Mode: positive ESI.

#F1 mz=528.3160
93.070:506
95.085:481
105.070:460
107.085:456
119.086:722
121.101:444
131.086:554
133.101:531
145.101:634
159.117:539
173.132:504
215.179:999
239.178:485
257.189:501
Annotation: Fragments with one fitting formula: 173.132 C13H17+, 159.117 C12H15+, 131.086 C10H11+, 121.101 C9H13+, 119.086 C9H11+, 107.085 C8H11+, 105.070 C8H9+, 95.085 C7H11+, 93.070 C7H9+. Retention 9.7 min.

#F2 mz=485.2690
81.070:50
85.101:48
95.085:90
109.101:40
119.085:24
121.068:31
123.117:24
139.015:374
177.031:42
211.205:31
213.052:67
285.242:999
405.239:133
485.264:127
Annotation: Fragments with one fitting formula: 95.085 C7H11+, 81.070 C6H9+. Retention 9.7 min.

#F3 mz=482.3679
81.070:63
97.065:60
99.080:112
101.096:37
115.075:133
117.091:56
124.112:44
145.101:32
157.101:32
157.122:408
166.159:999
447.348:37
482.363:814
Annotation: Fragments with one fitting formula: 166.159 C11H20N+, 157.122 C9H17O2+, 117.091 C6H13O2+, 115.075 C6H11O2+, 99.080 C6H11O+, 97.065 C6H9O+, 81.070 C6H9+. Retention 9.7 min.

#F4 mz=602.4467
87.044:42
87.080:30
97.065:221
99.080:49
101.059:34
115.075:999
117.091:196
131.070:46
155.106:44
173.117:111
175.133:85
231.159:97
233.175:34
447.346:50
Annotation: Fragments with one fitting formula: 173.117 C9H17O3+, 117.091 C6H13O2+, 115.075 C6H11O2+, 97.065 C6H9O+. Retention 9.8 min.

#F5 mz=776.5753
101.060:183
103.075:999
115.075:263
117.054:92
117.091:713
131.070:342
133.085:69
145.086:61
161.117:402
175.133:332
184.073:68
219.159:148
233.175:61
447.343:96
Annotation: Fragments with one fitting formula: 161.117 C8H17O3+, 131.070 C6H11O3+, 117.091 C6H13O2+, 117.054 C5H9O3+, 115.075 C6H11O2+, 103.075 C5H11O2+, 101.060 C5H9O2+. Retention 9.8 min.

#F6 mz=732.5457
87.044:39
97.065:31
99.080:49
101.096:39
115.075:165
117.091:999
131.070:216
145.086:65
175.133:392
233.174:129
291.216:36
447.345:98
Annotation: Fragments with one fitting formula: 131.070 C6H11O3+, 117.091 C6H13O2+, 115.075 C6H11O2+. Retention 9.8 min.

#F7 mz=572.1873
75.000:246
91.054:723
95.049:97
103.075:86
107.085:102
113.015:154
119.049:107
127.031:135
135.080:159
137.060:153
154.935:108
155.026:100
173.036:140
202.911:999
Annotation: Fragments with one fitting formula: 137.060 C8H9O2+, 135.080 C9H11O+, 107.085 C8H11+, 103.075 C5H11O2+, 95.049 C6H7O+, 91.054 C7H7+. Commonly read as 91.054 (benzyl or tropylium), though other structures fit. Retention 9.9 min.

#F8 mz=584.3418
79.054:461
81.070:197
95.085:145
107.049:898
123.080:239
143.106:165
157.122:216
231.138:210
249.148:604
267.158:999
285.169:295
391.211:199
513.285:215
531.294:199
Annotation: Fragments with one fitting formula: 157.122 C9H17O2+, 143.106 C8H15O2+, 123.080 C8H11O+, 107.049 C7H7O+, 95.085 C7H11+, 81.070 C6H9+, 79.054 C6H7+. Retention 9.9 min.

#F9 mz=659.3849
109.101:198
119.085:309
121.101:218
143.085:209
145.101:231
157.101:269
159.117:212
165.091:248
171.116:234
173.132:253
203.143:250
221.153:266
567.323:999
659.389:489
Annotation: Fragments with one fitting formula: 173.132 C13H17+, 171.116 C13H15+, 165.091 C10H13O2+, 159.117 C12H15+, 157.101 C12H13+, 143.085 C11H11+, 121.101 C9H13+, 119.085 C9H11+, 109.101 C8H13+. Retention 9.9 min.

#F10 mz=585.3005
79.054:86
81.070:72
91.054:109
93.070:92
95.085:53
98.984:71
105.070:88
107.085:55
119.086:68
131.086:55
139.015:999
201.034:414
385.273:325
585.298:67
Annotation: Fragments with one fitting formula: 131.086 C10H11+, 119.086 C9H11+, 107.085 C8H11+, 105.070 C8H9+, 95.085 C7H11+, 93.070 C7H9+, 91.054 C7H7+, 81.070 C6H9+, 79.054 C6H7+. Retention 9.9 min.

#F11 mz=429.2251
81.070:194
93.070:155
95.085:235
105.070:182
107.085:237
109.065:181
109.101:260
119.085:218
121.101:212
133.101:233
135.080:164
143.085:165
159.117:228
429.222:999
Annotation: Fragments with one fitting formula: 159.117 C12H15+, 143.085 C11H11+, 135.080 C9H11O+, 121.101 C9H13+, 119.085 C9H11+, 109.101 C8H13+, 109.065 C7H9O+, 107.085 C8H11+, 105.070 C8H9+, 95.085 C7H11+, 93.070 C7H9+, 81.070 C6H9+. Retention 9.9 min.

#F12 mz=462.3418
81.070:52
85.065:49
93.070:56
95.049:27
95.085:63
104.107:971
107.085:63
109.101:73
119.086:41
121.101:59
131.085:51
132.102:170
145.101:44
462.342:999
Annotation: Fragments with one fitting formula: 132.102 C6H14NO2+, 131.085 C10H11+, 121.101 C9H13+, 109.101 C8H13+, 107.085 C8H11+, 104.107 C5H14NO+, 95.085 C7H11+, 93.070 C7H9+, 85.065 C5H9O+, 81.070 C6H9+. Commonly read as 104.107 (choline), though other structures fit. Retention 10.0 min.

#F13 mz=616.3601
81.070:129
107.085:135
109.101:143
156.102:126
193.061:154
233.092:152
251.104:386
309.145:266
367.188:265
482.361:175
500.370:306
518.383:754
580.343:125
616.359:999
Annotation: Fragments with one fitting formula: 156.102 C8H14NO2+, 109.101 C8H13+, 107.085 C8H11+, 81.070 C6H9+. Retention 10.0 min.

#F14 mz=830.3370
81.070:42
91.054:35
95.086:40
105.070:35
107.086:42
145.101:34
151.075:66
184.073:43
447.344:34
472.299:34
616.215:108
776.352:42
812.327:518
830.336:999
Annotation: Fragments with one fitting formula: 151.075 C9H11O2+, 107.086 C8H11+, 105.070 C8H9+, 95.086 C7H11+, 91.054 C7H7+, 81.070 C6H9+. Retention 10.0 min.

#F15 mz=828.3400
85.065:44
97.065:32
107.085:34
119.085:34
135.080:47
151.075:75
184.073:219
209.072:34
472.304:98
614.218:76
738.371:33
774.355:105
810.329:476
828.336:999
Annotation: Fragments with one fitting formula: 151.075 C9H11O2+, 135.080 C9H11O+, 119.085 C9H11+, 107.085 C8H11+, 97.065 C6H9O+, 85.065 C5H9O+. Retention 10.0 min.

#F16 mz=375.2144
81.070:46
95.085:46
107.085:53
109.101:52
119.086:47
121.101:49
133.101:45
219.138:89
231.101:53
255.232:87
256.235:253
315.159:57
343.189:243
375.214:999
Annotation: Fragments with one fitting formula: 121.101 C9H13+, 119.086 C9H11+, 109.101 C8H13+, 107.085 C8H11+, 95.085 C7H11+, 81.070 C6H9+. Retention 10.1 min.

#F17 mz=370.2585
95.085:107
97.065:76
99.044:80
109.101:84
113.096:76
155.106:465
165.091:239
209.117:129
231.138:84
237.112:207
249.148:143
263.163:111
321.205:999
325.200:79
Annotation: Fragments with one fitting formula: 155.106 C9H15O2+, 113.096 C7H13O+, 109.101 C8H13+, 99.044 C5H7O2+, 97.065 C6H9O+, 95.085 C7H11+. Retention 10.1 min.

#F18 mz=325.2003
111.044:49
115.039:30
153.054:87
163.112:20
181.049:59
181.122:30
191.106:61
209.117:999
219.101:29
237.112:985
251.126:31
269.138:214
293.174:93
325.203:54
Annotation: Fragments with one fitting formula: 153.054 C8H9O3+. Retention 10.1 min.

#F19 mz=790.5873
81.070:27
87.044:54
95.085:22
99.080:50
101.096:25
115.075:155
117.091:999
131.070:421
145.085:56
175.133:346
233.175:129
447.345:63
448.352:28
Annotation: Fragments with one fitting formula: 131.070 C6H11O3+, 117.091 C6H13O2+, 115.075 C6H11O2+, 87.044 C4H7O2+. Retention 10.1 min.

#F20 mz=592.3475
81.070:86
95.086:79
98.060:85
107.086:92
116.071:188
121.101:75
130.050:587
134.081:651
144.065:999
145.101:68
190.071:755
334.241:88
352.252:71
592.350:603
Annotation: Fragments with one fitting formula: 144.065 C6H10NO3+, 134.081 C5H12NO3+, 130.050 C5H8NO3+, 121.101 C9H13+, 116.071 C5H10NO2+, 107.086 C8H11+, 98.060 C5H8NO+, 95.086 C7H11+, 81.070 C6H9+. Retention 10.1 min.

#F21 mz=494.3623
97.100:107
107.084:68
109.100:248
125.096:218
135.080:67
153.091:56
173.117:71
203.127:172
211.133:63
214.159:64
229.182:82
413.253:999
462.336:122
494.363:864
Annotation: Fragments with one fitting formula: 173.117 C9H17O3+, 135.080 C9H11O+, 125.096 C8H13O+. Retention 10.1 min.

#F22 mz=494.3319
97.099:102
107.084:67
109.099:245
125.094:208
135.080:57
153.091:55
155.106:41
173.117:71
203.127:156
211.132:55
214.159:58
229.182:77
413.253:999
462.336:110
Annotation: Fragments with one fitting formula: 173.117 C9H17O3+, 153.091 C9H13O2+, 135.080 C9H11O+. Retention 10.1 min.

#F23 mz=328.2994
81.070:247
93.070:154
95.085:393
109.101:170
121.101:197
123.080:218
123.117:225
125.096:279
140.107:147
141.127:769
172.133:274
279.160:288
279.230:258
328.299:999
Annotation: Fragments with one fitting formula: 125.096 C8H13O+, 123.117 C9H15+, 123.080 C8H11O+, 121.101 C9H13+, 109.101 C8H13+, 95.085 C7H11+, 93.070 C7H9+, 81.070 C6H9+. Retention 10.1 min.

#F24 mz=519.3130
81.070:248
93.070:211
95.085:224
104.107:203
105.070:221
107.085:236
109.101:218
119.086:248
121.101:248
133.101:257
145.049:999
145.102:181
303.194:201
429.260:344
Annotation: Fragments with one fitting formula: 145.049 C6H9O4+, 121.101 C9H13+, 119.086 C9H11+, 109.101 C8H13+, 107.085 C8H11+, 105.070 C8H9+, 104.107 C5H14NO+, 95.085 C7H11+, 93.070 C7H9+, 81.070 C6H9+. Commonly read as 104.107 (choline), though other structures fit. Retention 10.2 min.

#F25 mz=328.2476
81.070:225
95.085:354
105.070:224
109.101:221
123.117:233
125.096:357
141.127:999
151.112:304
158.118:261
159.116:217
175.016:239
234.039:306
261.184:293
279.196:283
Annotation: Fragments with one fitting formula: 158.118 C8H16NO2+, 151.112 C10H15O+, 141.127 C9H17O+, 125.096 C8H13O+, 123.117 C9H15+, 109.101 C8H13+, 105.070 C8H9+, 95.085 C7H11+, 81.070 C6H9+. Retention 10.2 min.

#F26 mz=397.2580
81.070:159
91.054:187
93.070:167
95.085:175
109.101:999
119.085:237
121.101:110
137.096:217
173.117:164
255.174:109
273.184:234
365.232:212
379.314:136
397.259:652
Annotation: Fragments with one fitting formula: 173.117 C9H17O3+, 137.096 C9H13O+, 121.101 C9H13+, 119.085 C9H11+, 109.101 C8H13+, 95.085 C7H11+, 93.070 C7H9+, 91.054 C7H7+, 81.070 C6H9+. Commonly read as 91.054 (benzyl or tropylium), though other structures fit. Retention 10.3 min.

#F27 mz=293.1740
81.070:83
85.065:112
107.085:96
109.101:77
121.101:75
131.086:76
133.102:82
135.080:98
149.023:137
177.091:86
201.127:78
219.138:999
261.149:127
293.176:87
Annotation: Fragments with one fitting formula: 135.080 C9H11O+, 131.086 C10H11+, 121.101 C9H13+, 109.101 C8H13+, 107.085 C8H11+, 85.065 C5H9O+, 81.070 C6H9+. Retention 10.3 min.

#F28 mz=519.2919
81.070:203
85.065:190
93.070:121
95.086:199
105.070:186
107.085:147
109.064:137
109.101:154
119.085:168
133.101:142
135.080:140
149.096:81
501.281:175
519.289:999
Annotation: Fragments with one fitting formula: 149.096 C10H13O+, 135.080 C9H11O+, 119.085 C9H11+, 109.101 C8H13+, 109.064 C7H9O+, 107.085 C8H11+, 105.070 C8H9+, 95.086 C7H11+, 93.070 C7H9+, 85.065 C5H9O+, 81.070 C6H9+. Retention 10.3 min.

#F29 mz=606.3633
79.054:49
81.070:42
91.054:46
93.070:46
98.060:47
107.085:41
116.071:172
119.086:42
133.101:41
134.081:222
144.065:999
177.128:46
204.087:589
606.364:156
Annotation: Fragments with one fitting formula: 144.065 C6H10NO3+, 134.081 C5H12NO3+, 116.071 C5H10NO2+. Retention 10.3 min.
